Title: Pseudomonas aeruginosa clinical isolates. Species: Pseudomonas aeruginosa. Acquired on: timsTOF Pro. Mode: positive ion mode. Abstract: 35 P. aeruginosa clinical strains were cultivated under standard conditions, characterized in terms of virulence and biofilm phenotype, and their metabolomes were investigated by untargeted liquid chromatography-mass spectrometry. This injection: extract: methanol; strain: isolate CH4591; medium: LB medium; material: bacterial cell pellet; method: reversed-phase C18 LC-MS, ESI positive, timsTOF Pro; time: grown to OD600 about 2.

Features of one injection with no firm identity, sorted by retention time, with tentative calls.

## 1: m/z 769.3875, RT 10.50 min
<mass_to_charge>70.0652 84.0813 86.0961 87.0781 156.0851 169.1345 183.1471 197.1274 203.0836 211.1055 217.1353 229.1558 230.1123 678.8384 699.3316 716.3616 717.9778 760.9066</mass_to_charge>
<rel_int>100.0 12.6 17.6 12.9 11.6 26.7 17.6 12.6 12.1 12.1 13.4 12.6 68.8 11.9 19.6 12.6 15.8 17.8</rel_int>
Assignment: Fragments with one fitting formula: 169.1345 C9H17N2O+, 86.0961 C5H12N+, 84.0813 C5H10N+, 70.0652 C4H8N+. Commonly read as 86.0961 (leucine or isoleucine immonium), 70.0652 (proline immonium), though other structures fit. No confident formula. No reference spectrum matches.

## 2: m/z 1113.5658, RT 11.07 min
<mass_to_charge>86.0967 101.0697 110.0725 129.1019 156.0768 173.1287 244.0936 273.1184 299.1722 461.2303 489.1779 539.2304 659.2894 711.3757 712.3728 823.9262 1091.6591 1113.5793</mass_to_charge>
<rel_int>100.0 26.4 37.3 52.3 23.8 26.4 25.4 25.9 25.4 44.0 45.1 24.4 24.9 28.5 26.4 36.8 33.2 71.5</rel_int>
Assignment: Fragments with one fitting formula: 173.1287 C8H17N2O2+, 156.0768 C6H10N3O2+, 86.0967 C5H12N+. Commonly read as 86.0967 (leucine or isoleucine immonium), though other structures fit. No confident formula. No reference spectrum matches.

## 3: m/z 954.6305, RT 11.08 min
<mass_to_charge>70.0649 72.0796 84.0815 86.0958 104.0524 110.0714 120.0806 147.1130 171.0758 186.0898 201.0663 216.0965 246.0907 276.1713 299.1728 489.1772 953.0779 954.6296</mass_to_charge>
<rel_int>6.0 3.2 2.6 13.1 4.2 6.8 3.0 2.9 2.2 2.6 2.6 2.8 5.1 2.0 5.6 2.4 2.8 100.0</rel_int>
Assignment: Fragments with one fitting formula: 147.1130 C6H15N2O2+, 120.0806 C8H10N+, 110.0714 C5H8N3+, 84.0815 C5H10N+, 70.0649 C4H8N+. Commonly read as 120.0806 (phenylalanine immonium), 110.0714 (histidine immonium), 84.0815 (lysine or pipecolate immonium), though other structures fit. No confident formula. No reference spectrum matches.

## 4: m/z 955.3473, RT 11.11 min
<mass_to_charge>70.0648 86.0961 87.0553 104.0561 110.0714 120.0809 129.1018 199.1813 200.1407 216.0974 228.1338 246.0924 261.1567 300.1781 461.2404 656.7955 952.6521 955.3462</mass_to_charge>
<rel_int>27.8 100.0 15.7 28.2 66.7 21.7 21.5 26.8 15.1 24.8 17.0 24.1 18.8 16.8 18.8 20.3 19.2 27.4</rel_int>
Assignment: Fragments with one fitting formula: 120.0809 C8H10N+, 110.0714 C5H8N3+, 87.0553 C3H7N2O+, 86.0961 C5H12N+, 70.0648 C4H8N+. Commonly read as 120.0809 (phenylalanine immonium), 110.0714 (histidine immonium), 86.0961 (leucine or isoleucine immonium), though other structures fit. No confident formula. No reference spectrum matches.

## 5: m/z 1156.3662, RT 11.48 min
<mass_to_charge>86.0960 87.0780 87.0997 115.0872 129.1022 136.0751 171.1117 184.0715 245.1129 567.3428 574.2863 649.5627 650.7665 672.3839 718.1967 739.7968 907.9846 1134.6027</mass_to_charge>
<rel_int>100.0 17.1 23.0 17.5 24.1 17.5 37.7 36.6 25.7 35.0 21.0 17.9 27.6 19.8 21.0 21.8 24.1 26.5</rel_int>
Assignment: Fragments with one fitting formula: 129.1022 C6H13N2O+, 115.0872 C5H11N2O+, 86.0960 C5H12N+. No confident formula. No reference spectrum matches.

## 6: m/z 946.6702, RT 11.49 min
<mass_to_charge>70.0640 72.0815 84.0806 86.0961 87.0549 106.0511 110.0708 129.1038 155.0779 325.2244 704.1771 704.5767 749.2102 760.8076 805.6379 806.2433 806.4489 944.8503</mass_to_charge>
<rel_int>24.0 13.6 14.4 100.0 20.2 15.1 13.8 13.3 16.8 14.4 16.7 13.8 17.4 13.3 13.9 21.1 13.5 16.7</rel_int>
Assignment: Fragments with one fitting formula: 110.0708 C5H8N3+, 87.0549 C3H7N2O+, 86.0961 C5H12N+, 84.0806 C5H10N+, 72.0815 C4H10N+. Commonly read as 86.0961 (leucine or isoleucine immonium), though other structures fit. No confident formula. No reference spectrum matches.

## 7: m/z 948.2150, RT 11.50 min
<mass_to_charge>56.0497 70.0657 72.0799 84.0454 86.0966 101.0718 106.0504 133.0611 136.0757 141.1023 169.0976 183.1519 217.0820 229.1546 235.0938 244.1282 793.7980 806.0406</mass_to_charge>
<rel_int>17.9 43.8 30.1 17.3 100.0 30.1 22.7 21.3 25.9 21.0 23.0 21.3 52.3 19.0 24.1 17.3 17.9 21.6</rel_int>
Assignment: Fragments with one fitting formula: 169.0976 C8H13N2O2+, 141.1023 C7H13N2O+, 136.0757 C8H10NO+, 106.0504 C3H8NO3+, 86.0966 C5H12N+, 70.0657 C4H8N+, 56.0497 C3H6N+. Commonly read as 136.0757 (tyrosine immonium), 86.0966 (leucine or isoleucine immonium), 70.0657 (proline immonium), though other structures fit. No confident formula. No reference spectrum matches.

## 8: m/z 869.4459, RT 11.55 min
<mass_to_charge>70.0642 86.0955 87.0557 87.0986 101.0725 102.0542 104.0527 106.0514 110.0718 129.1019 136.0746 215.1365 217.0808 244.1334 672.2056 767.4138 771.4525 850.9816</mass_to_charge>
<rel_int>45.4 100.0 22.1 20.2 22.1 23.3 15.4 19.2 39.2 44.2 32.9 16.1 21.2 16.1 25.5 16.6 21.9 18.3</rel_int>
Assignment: Fragments with one fitting formula: 87.0557 C3H7N2O+. No confident formula. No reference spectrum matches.

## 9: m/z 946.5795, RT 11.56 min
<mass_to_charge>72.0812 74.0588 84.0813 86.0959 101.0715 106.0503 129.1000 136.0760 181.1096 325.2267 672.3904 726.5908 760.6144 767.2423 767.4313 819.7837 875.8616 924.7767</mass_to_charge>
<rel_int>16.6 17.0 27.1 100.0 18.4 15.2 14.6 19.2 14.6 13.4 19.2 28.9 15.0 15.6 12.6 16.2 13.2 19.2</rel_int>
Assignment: Fragments with one fitting formula: 136.0760 C8H10NO+, 106.0503 C3H8NO3+, 101.0715 C4H9N2O+, 86.0959 C5H12N+, 84.0813 C5H10N+, 72.0812 C4H10N+. Commonly read as 136.0760 (tyrosine immonium), 86.0959 (leucine or isoleucine immonium), 84.0813 (lysine or pipecolate immonium), though other structures fit. No confident formula. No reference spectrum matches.

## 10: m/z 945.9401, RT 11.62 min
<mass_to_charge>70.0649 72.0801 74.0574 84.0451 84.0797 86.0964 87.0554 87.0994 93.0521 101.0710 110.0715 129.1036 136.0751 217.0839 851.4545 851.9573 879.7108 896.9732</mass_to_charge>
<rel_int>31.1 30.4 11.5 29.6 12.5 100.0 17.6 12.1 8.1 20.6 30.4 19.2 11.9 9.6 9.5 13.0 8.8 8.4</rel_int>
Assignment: Fragments with one fitting formula: 110.0715 C5H8N3+, 101.0710 C4H9N2O+, 87.0554 C3H7N2O+, 86.0964 C5H12N+, 84.0451 C4H6NO+, 70.0649 C4H8N+. Commonly read as 110.0715 (histidine immonium), 86.0964 (leucine or isoleucine immonium), 84.0451 (glutamate or glutamine fragment), though other structures fit. No confident formula. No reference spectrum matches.

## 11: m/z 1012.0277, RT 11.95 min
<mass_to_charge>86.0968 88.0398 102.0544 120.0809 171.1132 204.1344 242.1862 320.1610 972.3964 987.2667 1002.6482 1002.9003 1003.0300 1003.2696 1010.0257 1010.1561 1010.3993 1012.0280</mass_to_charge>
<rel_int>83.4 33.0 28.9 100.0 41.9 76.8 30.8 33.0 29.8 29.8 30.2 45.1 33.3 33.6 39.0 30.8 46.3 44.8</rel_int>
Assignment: Fragments with one fitting formula: 171.1132 C8H15N2O2+, 120.0809 C8H10N+, 88.0398 C3H6NO2+, 86.0968 C5H12N+. Commonly read as 120.0809 (phenylalanine immonium), 86.0968 (leucine or isoleucine immonium), though other structures fit. No confident formula. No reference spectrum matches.

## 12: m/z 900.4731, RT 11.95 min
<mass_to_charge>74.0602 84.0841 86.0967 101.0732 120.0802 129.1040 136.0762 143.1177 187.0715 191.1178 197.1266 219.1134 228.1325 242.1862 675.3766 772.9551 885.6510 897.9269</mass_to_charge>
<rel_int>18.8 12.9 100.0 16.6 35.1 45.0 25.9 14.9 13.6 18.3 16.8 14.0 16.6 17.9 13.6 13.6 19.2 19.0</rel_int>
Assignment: Fragments with one fitting formula: 136.0762 C8H10NO+, 86.0967 C5H12N+, 74.0602 C3H8NO+. Commonly read as 136.0762 (tyrosine immonium), 86.0967 (leucine or isoleucine immonium), though other structures fit. No confident formula. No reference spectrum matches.

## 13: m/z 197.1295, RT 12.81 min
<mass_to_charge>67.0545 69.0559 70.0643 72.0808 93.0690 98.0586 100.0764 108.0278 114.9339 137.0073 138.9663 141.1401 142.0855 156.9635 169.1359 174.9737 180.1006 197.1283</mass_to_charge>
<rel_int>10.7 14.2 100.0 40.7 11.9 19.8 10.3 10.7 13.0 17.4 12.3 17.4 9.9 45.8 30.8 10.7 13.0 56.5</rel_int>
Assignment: Mass differences fit CO to 169.1359. Fragments with one fitting formula: 100.0764 C5H10NO+, 72.0808 C4H10N+, 67.0545 C5H7+. No confident formula. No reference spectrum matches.

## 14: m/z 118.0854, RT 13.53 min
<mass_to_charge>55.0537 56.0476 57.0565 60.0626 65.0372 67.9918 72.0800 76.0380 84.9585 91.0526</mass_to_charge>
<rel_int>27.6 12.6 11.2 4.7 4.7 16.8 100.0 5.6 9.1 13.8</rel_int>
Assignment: Mass differences fit CH2O2 to 72.0800. Fragments with one fitting formula: 55.0537 C4H7+. No confident formula. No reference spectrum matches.

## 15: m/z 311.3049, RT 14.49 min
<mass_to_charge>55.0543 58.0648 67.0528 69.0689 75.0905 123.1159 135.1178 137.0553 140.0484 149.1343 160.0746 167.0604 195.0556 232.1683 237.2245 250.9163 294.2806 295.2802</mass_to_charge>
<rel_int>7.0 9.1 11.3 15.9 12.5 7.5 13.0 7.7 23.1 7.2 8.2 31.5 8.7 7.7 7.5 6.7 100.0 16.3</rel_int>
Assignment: Best ion formula, uncertain: C19H39N2O+.
Peaks: 55.0543 C4H7+; 58.0648 C3H8N+; 135.1178 C10H15+; 294.2806 C19H36NO+

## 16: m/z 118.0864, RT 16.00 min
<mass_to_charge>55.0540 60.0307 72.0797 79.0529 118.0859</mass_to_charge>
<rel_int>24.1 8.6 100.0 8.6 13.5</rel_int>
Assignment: Ion formula C5H12NO2+; adduct and structure open.

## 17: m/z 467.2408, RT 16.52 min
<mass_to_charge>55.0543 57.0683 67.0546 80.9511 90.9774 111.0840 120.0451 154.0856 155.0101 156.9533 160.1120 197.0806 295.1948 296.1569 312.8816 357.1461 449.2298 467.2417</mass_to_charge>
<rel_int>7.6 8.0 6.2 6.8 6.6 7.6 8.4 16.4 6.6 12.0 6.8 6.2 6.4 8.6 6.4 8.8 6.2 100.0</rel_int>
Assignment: Best ion formula, uncertain: C26H36NaO6+. A better scan would help confirm this.

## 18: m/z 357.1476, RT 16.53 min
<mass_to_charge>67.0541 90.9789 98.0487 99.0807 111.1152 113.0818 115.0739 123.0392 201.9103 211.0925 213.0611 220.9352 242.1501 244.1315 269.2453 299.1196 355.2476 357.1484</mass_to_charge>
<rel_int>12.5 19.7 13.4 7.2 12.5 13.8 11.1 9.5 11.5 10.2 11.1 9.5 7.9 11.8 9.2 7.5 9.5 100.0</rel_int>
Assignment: Fragments with one fitting formula: 113.0818 C4H9N4+, 99.0807 C6H11O+, 67.0541 C5H7+. No confident formula. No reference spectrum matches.

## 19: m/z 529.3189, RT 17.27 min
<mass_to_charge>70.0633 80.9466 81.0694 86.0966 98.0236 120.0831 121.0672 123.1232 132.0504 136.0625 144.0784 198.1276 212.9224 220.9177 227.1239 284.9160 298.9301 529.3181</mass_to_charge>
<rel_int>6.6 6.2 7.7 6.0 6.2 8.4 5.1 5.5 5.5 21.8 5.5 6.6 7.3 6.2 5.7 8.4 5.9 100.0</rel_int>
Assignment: Fragments with one fitting formula: 98.0236 C4H4NO2+, 86.0966 C5H12N+, 81.0694 C6H9+. Commonly read as 86.0966 (leucine or isoleucine immonium), though other structures fit. No confident formula. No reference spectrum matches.

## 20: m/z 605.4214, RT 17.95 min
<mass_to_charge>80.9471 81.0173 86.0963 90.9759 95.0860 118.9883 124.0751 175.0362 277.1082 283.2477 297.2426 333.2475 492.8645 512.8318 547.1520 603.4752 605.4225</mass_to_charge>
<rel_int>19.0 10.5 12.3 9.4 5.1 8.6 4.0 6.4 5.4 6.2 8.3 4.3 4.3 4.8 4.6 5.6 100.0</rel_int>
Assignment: Fragments with one fitting formula: 95.0860 C7H11+, 86.0963 C5H12N+. Commonly read as 86.0963 (leucine or isoleucine immonium), though other structures fit. No confident formula. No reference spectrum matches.

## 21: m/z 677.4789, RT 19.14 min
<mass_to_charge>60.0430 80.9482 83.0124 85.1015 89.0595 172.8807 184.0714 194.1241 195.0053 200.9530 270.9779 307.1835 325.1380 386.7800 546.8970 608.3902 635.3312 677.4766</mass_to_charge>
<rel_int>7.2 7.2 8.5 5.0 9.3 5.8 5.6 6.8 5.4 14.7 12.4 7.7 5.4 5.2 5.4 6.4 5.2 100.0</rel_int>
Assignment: Fragments with one fitting formula: 89.0595 C4H9O2+, 85.1015 C6H13+, 83.0124 C4H3O2+. Commonly read as 89.0595 (polyethylene glycol unit), though other structures fit. No confident formula. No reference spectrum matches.

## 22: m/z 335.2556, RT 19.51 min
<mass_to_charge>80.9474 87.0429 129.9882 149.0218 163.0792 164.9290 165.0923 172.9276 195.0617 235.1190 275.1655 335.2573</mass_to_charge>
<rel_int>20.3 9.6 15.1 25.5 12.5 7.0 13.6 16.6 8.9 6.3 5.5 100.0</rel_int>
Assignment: Ion formula C19H36NaO3+; adduct and structure open. Another ion of the same compound would help confirm this.

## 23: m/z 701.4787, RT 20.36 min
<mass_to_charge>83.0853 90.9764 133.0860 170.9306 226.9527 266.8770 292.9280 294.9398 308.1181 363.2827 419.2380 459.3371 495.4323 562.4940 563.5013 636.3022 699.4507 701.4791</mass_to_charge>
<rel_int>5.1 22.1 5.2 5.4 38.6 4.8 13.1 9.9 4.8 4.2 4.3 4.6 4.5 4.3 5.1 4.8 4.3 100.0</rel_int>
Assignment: Fragments with one fitting formula: 133.0860 C6H13O3+, 83.0853 C6H11+. No confident formula. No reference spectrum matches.

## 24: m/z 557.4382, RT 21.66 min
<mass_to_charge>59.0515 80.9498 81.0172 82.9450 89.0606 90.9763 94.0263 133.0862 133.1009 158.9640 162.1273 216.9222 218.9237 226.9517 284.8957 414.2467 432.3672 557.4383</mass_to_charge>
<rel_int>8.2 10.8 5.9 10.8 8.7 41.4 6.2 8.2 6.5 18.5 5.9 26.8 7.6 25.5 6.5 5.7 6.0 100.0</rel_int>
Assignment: Fragments with one fitting formula: 162.1273 C11H16N+, 133.1009 C10H13+, 133.0862 C6H13O3+. Commonly read as 133.0862 (polyethylene glycol unit), though other structures fit. No confident formula. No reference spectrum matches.

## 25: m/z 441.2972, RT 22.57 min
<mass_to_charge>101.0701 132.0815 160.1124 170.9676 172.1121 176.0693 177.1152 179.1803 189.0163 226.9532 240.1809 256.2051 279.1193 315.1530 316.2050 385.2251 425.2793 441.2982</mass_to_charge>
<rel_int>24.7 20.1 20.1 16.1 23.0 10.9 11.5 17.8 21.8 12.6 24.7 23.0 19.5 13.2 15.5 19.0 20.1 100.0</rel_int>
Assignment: Best ion formula, uncertain: C26H42NaO4+. A better scan would help confirm this. Some main peaks are unassigned, so the spectrum may be mixed.

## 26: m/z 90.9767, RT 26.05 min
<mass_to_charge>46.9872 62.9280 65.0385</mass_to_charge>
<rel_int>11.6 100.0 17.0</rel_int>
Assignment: Likely inorganic or metal-containing ion.
